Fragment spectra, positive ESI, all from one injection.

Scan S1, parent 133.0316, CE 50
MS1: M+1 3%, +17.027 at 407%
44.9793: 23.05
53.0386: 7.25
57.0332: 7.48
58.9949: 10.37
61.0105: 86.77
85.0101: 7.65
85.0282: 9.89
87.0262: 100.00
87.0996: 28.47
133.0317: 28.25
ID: Ion C5H9O2S+, likely [M+H]+ of C5H8O2S; structure open. Estimated probability 0.73. It comes off at 17.9 min.
Peak formulas, by exact mass: 44.9793 CHS+ | 53.0386 C4H5+ | 57.0332 C3H5O+ | 58.9949 C2H3S+ | 61.0105 C2H5S+ | 85.0101 C4H5S+ | 85.0282 C4H5O2+ | 87.0262 C4H7S+ | 133.0317 C5H9O2S+ (precursor)
Candidates for C5H8O2S [M+H]+, with the chance of each: 3-methylsulfanyloxolan-2-one, CSC1CCOC1=O 0.19 | other 0.81

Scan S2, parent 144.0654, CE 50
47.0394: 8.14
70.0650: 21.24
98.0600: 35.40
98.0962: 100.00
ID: Ion C6H10NO3+, likely [M+H]+ of C6H9NO3; structure open. Some main peaks are unassigned, so the spectrum may be mixed. The spectrum may be mixed. It comes off at 17.9 min.

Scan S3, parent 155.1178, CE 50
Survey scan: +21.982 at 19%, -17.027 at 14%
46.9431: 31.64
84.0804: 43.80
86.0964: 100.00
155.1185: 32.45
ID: Ion C8H15N2O+, likely [M+H]+ of C8H14N2O; structure open. Estimated probability 0.83. It comes off at 17.9 min.
Peak formulas, by exact mass: 84.0804 C5H10N+ | 86.0964 C5H12N+ | 155.1185 C8H15N2O+ (precursor)

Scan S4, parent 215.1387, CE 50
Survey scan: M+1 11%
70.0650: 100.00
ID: [M+H]+ of C10H18N2O3; probably H-Pro-Val-OH, CC(C)C(NC(=O)C1CCCN1)C(=O)O or a near isomer. Class: Carboxylic acids and derivatives. Estimated probability 0.78. It comes off at 17.9 min.
Peak formulas, by exact mass: 70.0650 C4H8N+
Candidates for C10H18N2O3 [M+H]+, with the chance of each: H-Pro-Val-OH, CC(C)C(NC(=O)C1CCCN1)C(=O)O 0.78 | other 0.22

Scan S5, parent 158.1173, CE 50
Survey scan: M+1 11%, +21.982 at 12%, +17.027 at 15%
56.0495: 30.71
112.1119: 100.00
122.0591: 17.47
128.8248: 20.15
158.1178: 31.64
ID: Ion C8H16NO2+, likely [M+H]+ of C8H15NO2; structure open. Class: Carboxylic acids and derivatives. Estimated probability 0.79. It comes off at 17.9 min.
Peak formulas, by exact mass: 56.0495 C3H6N+ | 112.1119 C7H14N+ | 158.1178 C8H16NO2+ (precursor)

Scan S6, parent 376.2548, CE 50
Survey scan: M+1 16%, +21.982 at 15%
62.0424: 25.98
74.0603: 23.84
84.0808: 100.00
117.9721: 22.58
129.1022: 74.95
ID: Best ion formula, uncertain: C16H34N5O5+. Estimated probability 0.54. It comes off at 17.9 min.
Peak formulas, by exact mass: 74.0603 C3H8NO+ | 84.0808 C5H10N+ | 129.1022 C6H13N2O+
Candidates for C16H33N5O5 [M+H]+, with the chance of each: Lys-Lys-Thr, CC(O)C(NC(=O)C(CCCCN)NC(=O)C(N)CCCCN)C(=O)O 0.11 | threonyllysyllysine, CC(O)C(N)C(=O)NC(CCCCN)C(=O)NC(CCCCN)C(=O)O 0.07 | lysylthreonyllysine, CC(O)C(NC(=O)C(N)CCCCN)C(=O)NC(CCCCN)C(=O)O 0.06 | other 0.76

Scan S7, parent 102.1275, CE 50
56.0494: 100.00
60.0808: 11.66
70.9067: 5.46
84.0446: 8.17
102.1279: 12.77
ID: Ion C6H16N+, likely [M+H]+ of C6H15N; structure open. The spectrum may be mixed. It comes off at 17.9 min.

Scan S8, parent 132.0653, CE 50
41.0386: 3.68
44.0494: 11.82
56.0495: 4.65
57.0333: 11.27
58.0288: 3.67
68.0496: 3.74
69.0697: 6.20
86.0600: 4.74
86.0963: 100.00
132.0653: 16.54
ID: Composition C5H10NO3+; not identified further. Some main peaks are unassigned, so the spectrum may be mixed. The spectrum may be mixed. It comes off at 17.9 min.

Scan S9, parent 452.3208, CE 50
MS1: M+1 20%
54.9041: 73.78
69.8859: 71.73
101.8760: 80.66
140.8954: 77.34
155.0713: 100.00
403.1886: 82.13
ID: Composition C22H46NO8+; not identified further. This scan alone may not settle the call. Some main peaks are unassigned, so the spectrum may be mixed. It comes off at 17.9 min.

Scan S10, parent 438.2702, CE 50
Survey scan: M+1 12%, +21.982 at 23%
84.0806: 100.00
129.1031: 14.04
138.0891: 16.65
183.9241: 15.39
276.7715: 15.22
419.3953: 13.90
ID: Ion C21H36N5O5+, likely [M+H]+ of C21H35N5O5; structure open. This scan alone may not settle the call. Estimated probability 0.93. It comes off at 17.9 min.
Peak formulas, by exact mass: 84.0806 C5H10N+ | 129.1031 C6H13N2O+ | 138.0891 C6H10N4+•
Candidates for C21H35N5O5 [M+H]+, with the chance of each: Lysyl-tyrosyl-lysine acetate, NCCCCC(N)C(=O)NC(Cc1ccc(O)cc1)C(=O)NC(CCCCN)C(=O)O 0.25 | Lys-Lys-Tyr, NCCCCC(N)C(=O)NC(CCCCN)C(=O)NC(Cc1ccc(O)cc1)C(=O)O 0.22 | other 0.53

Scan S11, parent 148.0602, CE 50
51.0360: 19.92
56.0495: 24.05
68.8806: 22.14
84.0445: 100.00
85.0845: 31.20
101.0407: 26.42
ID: Ion C5H10NO4+, likely [M+H]+ of C5H9NO4; structure open. Class: Carboxylic acids and derivatives. This scan alone may not settle the call. Estimated probability 0.78. The spectrum may be mixed. It comes off at 17.9 min.
Peak formulas, by exact mass: 56.0495 C3H6N+ | 84.0445 C4H6NO+
Candidates for C5H9NO4 [M+H]+, with the chance of each: glutamic acid, NC(CCC(=O)O)C(=O)O 0.44 | 4-Hydroxyglutamate semialdehyde, NC(CC(O)C=O)C(=O)O 0.06 | other 0.50

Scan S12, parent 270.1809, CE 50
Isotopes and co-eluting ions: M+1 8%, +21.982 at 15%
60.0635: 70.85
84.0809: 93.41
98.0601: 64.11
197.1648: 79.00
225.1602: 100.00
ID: Best ion formula, uncertain: C13H24N3O3+. Estimated probability 0.51. It comes off at 17.9 min.
Peak formulas, by exact mass: 84.0809 C5H10N+ | 98.0601 C5H8NO+ | 197.1648 C11H21N2O+ | 225.1602 C12H21N2O2+

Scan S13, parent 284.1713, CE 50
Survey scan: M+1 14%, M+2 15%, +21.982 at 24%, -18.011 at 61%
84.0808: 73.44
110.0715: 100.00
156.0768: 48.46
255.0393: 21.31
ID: [M+H]+ of C12H21N5O3; probably lysylhistidine, NCCCCC(N)C(=O)NC(Cc1cnc[nH]1)C(=O)O or a near isomer. Estimated probability 0.71. It comes off at 17.9 min.
Peak formulas, by exact mass: 84.0808 C5H10N+ | 110.0715 C5H8N3+ | 156.0768 C6H10N3O2+
Candidates for C12H21N5O3 [M+H]+, with the chance of each: lysylhistidine, NCCCCC(N)C(=O)NC(Cc1cnc[nH]1)C(=O)O 0.71 | other 0.29

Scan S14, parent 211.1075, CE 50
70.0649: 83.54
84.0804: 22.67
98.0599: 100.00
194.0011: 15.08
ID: Ion C10H15N2O3+, likely [M+H]+ of C10H14N2O3; structure open. Estimated probability 0.81. The spectrum may be mixed. It comes off at 17.9 min.
Peak formulas, by exact mass: 70.0649 C4H8N+ | 84.0804 C5H10N+ | 98.0599 C5H8NO+

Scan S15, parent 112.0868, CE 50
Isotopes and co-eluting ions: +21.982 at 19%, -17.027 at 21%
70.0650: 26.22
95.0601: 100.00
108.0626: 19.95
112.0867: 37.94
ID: Ion C5H10N3+, likely [M+H]+ of C5H9N3; structure open. Estimated probability 0.83. It comes off at 17.9 min.
Peak formulas, by exact mass: 70.0650 C4H8N+ | 95.0601 C5H7N2+ | 112.0867 C5H10N3+ (precursor)
Candidates for C5H9N3 [M+H]+, with the chance of each: Betazole, NCCc1ccn[nH]1 0.34 | other 0.66

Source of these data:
Sample origin: Escherichia coli
Instrument: Thermo Orbitrap Exploris 240
Material: culture supernatant
Strain: clinical isolate
Time: 2 h
Treatment: untreated growth control
Dataset: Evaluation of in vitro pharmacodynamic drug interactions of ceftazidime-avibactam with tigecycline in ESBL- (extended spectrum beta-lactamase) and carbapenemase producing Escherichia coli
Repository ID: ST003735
